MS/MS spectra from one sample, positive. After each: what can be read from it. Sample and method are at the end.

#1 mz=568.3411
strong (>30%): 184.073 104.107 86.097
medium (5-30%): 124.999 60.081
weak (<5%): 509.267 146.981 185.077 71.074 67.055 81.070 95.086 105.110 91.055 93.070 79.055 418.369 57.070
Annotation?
A weak lead: LPC 22:6, C30H50NO7P, [M+H]+. Estimated probability 0.55.
Peaks: 509.267 C27H42O7P+ (loss of C3H9N); 184.073 C9H12O4+•; 104.107 C5H14NO+; 86.097 C5H12N+; 60.081 C3H10N+

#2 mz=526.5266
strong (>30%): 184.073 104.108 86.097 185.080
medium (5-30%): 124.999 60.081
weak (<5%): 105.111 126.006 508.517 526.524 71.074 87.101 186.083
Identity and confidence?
Small ions: 104.108 C5H14NO+, 86.097 C5H12N+, 60.081 C3H10N+. Possible markers: 104.108 (choline). No confident formula. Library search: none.

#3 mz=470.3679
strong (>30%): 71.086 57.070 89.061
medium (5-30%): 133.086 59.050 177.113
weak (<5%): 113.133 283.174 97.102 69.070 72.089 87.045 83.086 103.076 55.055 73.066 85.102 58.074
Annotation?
Tentatively CCCCCCCCCOCCOCCOCCOCCOCCOCCOCCO or a related isomer (C23H48O8, [M+NH4]+). Class: Organooxygen compounds. Estimated probability 0.51.
Chance of each structure for C23H48O8 [M+NH4]+: 19% CCCCCCCCCOCCOCCOCCOCCOCCOCCOCCO; 3% CCCCCCCCOCC(C)OCCOCCOCCOCCOCCOCCO (in silico); 78% other
Peaks: 177.113 C8H17O4+; 133.086 C6H13O3+; 89.061 C4H9O2+; 71.086 C5H11+; 59.050 C3H7O+; 57.070 C4H9+

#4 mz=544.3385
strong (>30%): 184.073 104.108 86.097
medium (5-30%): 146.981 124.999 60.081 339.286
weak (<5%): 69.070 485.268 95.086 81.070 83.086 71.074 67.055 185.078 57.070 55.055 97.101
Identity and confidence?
Best ion formula, uncertain: C26H52NNaO7P+. Class: Glycerophospholipids. Estimated probability 0.81.
Peaks: 104.108 C5H14NO+; 86.097 C5H12N+; 69.070 C5H9+; 60.081 C3H10N+

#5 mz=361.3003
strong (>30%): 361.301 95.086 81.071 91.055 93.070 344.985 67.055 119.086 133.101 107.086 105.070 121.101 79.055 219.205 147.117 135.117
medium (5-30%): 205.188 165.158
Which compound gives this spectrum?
Small ions: 147.117 C11H15+, 135.117 C10H15+, 121.101 C9H13+, 119.086 C9H11+, 107.086 C8H11+, 105.070 C8H9+, 95.086 C7H11+, 93.070 C7H9+, 91.055 C7H7+, 81.071 C6H9+, 79.055 C6H7+, 67.055 C5H7+. Possible markers: 91.055 (benzyl or tropylium). No confident formula. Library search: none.

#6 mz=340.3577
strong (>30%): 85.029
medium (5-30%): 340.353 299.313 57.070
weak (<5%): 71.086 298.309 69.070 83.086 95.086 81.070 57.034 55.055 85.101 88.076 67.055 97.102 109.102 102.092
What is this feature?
Best ion formula, uncertain: C22H46NO+. The call may need more than this one scan. Some main peaks are unassigned, so the spectrum may be mixed.

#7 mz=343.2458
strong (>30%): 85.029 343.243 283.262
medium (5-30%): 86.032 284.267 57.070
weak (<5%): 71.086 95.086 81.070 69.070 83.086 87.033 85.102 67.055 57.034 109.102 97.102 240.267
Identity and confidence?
Small ions: 85.029 C4H5O2+, 57.070 C4H9+. No confident formula. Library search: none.

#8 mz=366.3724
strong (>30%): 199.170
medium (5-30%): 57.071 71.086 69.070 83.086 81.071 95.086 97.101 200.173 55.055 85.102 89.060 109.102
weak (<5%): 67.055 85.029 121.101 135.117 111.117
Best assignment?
Small ions: 109.102 C8H13+, 97.101 C7H13+, 95.086 C7H11+, 89.060 C4H9O2+, 85.102 C6H13+, 83.086 C6H11+, 81.071 C6H9+, 71.086 C5H11+, 69.070 C5H9+, 57.071 C4H9+, 55.055 C4H7+. No confident formula. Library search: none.

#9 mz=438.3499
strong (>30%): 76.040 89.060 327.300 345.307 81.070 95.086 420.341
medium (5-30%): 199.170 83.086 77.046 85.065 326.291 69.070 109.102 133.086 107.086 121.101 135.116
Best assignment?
Precursor loses H2O to 420.341. Small ions: 109.102 C8H13+, 107.086 C8H11+, 95.086 C7H11+, 89.060 C4H9O2+, 85.065 C5H9O+, 83.086 C6H11+, 81.070 C6H9+, 76.040 C2H6NO2+, 69.070 C5H9+. Possible markers: 89.060 (polyethylene glycol unit). No confident formula. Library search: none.

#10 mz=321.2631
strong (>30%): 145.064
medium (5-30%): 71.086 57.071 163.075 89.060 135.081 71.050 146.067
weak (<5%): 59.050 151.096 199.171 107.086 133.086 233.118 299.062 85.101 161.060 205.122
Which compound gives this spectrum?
The ion is C17H37O5+. A better scan would help confirm this.

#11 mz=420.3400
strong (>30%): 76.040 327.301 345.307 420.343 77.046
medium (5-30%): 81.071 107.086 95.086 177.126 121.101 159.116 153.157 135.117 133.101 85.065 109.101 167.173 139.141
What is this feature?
Small ions: 135.117 C10H15+, 121.101 C9H13+, 107.086 C8H11+, 95.086 C7H11+, 85.065 C5H9O+, 81.071 C6H9+, 76.040 C2H6NO2+. No confident formula. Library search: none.

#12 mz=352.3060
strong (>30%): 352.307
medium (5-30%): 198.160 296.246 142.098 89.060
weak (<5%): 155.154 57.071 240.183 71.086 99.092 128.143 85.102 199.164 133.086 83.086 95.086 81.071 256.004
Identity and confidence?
[M+H]+ of C19H37N5O; best candidate, uncertain: 4,6-bis(dibutylamino)-1H-1,3,5-triazin-2-one, CCCCN(CCCC)c1nc(N(CCCC)CCCC)[nH]c(=O)n1. Estimated probability 0.50.
Chance of each structure for C19H37N5O [M+H]+: 50% 4,6-bis(dibutylamino)-1H-1,3,5-triazin-2-one, CCCCN(CCCC)c1nc(N(CCCC)CCCC)[nH]c(=O)n1; 50% other
Peaks: 352.307 C19H38N5O+ precursor; 296.246 C15H30N5O+ (loss of C4H8); 240.183 C11H22N5O+ (loss of C8H16); 198.160 C10H20N3O+ (loss of C9H18N2); 142.098 C6H12N3O+; 128.143 C8H18N+; 99.092 C5H11N2+; 85.102 C6H13+; 71.086 C5H11+; 57.071 C4H9+

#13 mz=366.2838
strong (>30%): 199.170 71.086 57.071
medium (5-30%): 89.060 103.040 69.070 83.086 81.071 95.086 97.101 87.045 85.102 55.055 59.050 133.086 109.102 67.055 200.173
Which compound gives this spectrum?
C18H40NO6+; most likely C18H36O6 as [M+NH4]+. No structure assigned. Estimated probability 0.84.
Peaks: 199.170 C12H23O2+ (loss of C6H17NO4); 133.086 C6H13O3+; 109.102 C8H13+; 103.040 C4H7O3+; 97.101 C7H13+; 95.086 C7H11+; 89.060 C4H9O2+; 87.045 C4H7O2+; 85.102 C6H13+; 83.086 C6H11+; 81.071 C6H9+; 71.086 C5H11+; 69.070 C5H9+; 67.055 C5H7+; 59.050 C3H7O+; 57.071 C4H9+; 55.055 C4H7+

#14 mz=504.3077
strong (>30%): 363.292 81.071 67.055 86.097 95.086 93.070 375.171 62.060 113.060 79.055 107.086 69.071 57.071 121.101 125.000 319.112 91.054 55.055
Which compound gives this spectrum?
The ion is C25H47NO7P+. Class: Glycerophospholipids. A better scan would help confirm this. Estimated probability 0.95.
Peaks: 363.292 C23H39O3+ (loss of C2H8NO4P); 125.000 C2H6O4P+; 121.101 C9H13+; 113.060 C6H9O2+; 107.086 C8H11+; 95.086 C7H11+; 93.070 C7H9+; 91.054 C7H7+; 86.097 C5H12N+; 81.071 C6H9+; 79.055 C6H7+; 69.071 C5H9+; 67.055 C5H7+; 62.060 C2H8NO+; 57.071 C4H9+; 55.055 C4H7+

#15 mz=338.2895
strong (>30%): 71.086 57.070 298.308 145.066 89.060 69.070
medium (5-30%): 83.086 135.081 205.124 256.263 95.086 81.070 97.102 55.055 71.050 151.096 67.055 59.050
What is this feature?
C17H40NO5+; most likely C17H36O5 as [M+NH4]+. No structure assigned. Estimated probability 0.77.
Peaks: 135.081 C9H11O+; 97.102 C7H13+; 95.086 C7H11+; 83.086 C6H11+; 81.070 C6H9+; 71.086 C5H11+; 71.050 C4H7O+; 69.070 C5H9+; 67.055 C5H7+; 59.050 C3H7O+; 57.070 C4H9+; 55.055 C4H7+

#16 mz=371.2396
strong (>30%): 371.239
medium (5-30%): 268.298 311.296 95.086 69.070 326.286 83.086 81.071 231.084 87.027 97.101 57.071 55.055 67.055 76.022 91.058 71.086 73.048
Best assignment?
Small ions: 97.101 C7H13+, 95.086 C7H11+, 83.086 C6H11+, 81.071 C6H9+, 71.086 C5H11+, 69.070 C5H9+, 67.055 C5H7+, 57.071 C4H9+, 55.055 C4H7+. No confident formula. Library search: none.

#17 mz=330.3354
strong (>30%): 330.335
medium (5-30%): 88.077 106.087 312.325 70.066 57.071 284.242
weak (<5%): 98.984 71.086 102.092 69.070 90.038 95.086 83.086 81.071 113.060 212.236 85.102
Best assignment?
Small ions: 113.060 C6H9O2+, 106.087 C4H12NO2+, 102.092 C5H12NO+, 95.086 C7H11+, 88.077 C4H10NO+, 85.102 C6H13+, 83.086 C6H11+, 81.071 C6H9+, 71.086 C5H11+, 70.066 C4H8N+, 69.070 C5H9+, 57.071 C4H9+. Possible markers: 70.066 (proline immonium). No confident formula. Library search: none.

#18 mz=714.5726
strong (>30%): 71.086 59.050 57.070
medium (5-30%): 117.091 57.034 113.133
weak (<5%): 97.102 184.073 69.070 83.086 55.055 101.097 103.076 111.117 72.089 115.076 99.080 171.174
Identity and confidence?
C37H80NO11+; most likely C37H76O11 as [M+NH4]+. No structure assigned. Class: Organooxygen compounds. Estimated probability 0.75.
Peaks: 117.091 C6H13O2+; 113.133 C8H17+; 97.102 C7H13+; 83.086 C6H11+; 71.086 C5H11+; 69.070 C5H9+; 59.050 C3H7O+; 57.070 C4H9+; 57.034 C3H5O+

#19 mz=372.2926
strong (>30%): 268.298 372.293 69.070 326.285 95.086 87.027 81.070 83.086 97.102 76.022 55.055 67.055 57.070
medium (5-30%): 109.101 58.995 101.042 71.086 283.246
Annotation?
C21H42NO2S+; most likely C21H41NO2S as [M+H]+. No structure assigned. Class: Carboxylic acids and derivatives. Estimated probability 0.92.
Chance of each structure for C21H41NO2S [M+H]+: 20% CCCCCCCCCCCCCCCCCC1NC(C(=O)O)CS1 (in silico); 80% other
Peaks: 372.293 C21H42NO2S+ precursor; 283.246 C18H35S+ (loss of C3H7NO2); 109.101 C8H13+; 101.042 C5H9S+; 97.102 C7H13+; 95.086 C7H11+; 87.027 C4H7S+; 83.086 C6H11+; 81.070 C6H9+; 76.022 C2H6NS+; 71.086 C5H11+; 69.070 C5H9+; 67.055 C5H7+; 58.995 C2H3S+; 57.070 C4H9+; 55.055 C4H7+

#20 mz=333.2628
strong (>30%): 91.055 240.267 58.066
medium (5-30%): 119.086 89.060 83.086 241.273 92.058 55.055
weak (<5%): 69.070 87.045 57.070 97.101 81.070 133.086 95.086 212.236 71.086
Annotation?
Best ion formula, uncertain: C18H37O5+. Another ion of the same compound would help confirm this. Estimated probability 0.90.
Peaks: 119.086 C9H11+; 91.055 C7H7+; 87.045 C4H7O2+; 83.086 C6H11+; 69.070 C5H9+; 55.055 C4H7+

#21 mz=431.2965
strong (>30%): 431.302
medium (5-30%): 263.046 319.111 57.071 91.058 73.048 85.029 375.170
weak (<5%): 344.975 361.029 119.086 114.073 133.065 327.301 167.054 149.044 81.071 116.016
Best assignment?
Small ions: 119.086 C9H11+, 85.029 C4H5O2+, 81.071 C6H9+, 57.071 C4H9+. No confident formula. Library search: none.

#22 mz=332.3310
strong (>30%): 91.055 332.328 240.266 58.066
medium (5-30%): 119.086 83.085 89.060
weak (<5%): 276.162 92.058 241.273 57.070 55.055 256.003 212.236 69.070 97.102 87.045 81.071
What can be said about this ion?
Small ions: 119.086 C9H11+, 91.055 C7H7+, 89.060 C4H9O2+, 58.066 C3H8N+. Possible markers: 91.055 (benzyl or tropylium). No confident formula. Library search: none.

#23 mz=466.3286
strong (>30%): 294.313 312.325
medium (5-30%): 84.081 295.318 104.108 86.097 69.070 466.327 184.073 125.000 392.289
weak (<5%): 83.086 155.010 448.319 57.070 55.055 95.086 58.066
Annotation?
The ion is C23H49NO6P+.

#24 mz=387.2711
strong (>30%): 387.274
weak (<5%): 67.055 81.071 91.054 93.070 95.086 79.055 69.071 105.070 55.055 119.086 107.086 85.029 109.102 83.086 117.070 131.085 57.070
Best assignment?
Small ions: 119.086 C9H11+, 117.070 C9H9+, 109.102 C8H13+, 107.086 C8H11+, 105.070 C8H9+, 95.086 C7H11+, 93.070 C7H9+, 91.054 C7H7+, 85.029 C4H5O2+, 83.086 C6H11+, 81.071 C6H9+, 79.055 C6H7+, 69.071 C5H9+, 67.055 C5H7+, 57.070 C4H9+, 55.055 C4H7+. Possible markers: 91.054 (benzyl or tropylium). No confident formula. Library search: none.

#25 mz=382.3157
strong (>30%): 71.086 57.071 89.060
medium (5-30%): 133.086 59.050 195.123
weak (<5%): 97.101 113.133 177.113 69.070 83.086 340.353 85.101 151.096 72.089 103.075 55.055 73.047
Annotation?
Tentatively 3,6,9,12,15-Pentaoxatetracosan-1-ol, CCCCCCCCCOCCOCCOCCOCCOCCO or a related isomer (C19H40O6, [M+NH4]+). Class: Organooxygen compounds. Estimated probability 0.51.
Peaks: 195.123 C8H19O5+ (loss of C11H25NO); 133.086 C6H13O3+; 89.060 C4H9O2+; 71.086 C5H11+; 59.050 C3H7O+; 57.071 C4H9+

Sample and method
Study organism: Rattus norvegicus
MS platform: Thermo Q Exactive HF-X Orbitrap
Run details: method: positive ion mode, reversed phase HSS T3; chromatography: Reversed phase; ACQUITY UPLC HSS T3 (100 x 2.1mm,1.8um); material: Rat H9C2 cell line
Dataset: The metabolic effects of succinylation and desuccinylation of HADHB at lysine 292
